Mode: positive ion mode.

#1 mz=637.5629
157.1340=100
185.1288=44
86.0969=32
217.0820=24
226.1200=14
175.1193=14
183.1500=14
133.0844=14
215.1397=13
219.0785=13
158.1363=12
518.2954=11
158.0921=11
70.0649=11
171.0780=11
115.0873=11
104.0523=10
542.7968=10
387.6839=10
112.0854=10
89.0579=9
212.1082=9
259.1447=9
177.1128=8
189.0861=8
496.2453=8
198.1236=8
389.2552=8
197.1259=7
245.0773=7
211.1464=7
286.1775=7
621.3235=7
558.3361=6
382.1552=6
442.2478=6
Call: Low-mass fragments fit 158.0921 C6H12N3O2+, 157.1340 C8H17N2O+, 86.0969 C5H12N+, 70.0649 C4H8N+. Observed at 243 s.

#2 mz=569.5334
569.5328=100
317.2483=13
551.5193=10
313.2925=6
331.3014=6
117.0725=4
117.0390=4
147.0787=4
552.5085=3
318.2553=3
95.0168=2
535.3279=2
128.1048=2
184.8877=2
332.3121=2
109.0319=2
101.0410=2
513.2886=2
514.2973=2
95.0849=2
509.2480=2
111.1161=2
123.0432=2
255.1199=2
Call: Mass differences fit H2O to 551.5193. Low-mass fragments fit 111.1161 C8H15+, 95.0849 C7H11+. Observed at 532 s.

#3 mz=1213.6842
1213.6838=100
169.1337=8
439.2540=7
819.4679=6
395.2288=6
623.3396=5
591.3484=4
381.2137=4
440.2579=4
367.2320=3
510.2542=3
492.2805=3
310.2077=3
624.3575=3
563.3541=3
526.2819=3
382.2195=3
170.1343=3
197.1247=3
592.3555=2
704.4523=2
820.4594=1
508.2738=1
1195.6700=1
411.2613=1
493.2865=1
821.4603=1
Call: Mass differences fit H2O to 1195.6700. Low-mass fragments fit 169.1337 C9H17N2O+. Observed at 306 s.

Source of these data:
Organism: Homo sapiens
MS platform: maXis
Material: blood plasma
Clinical group: HIV-, Never MDD
Title: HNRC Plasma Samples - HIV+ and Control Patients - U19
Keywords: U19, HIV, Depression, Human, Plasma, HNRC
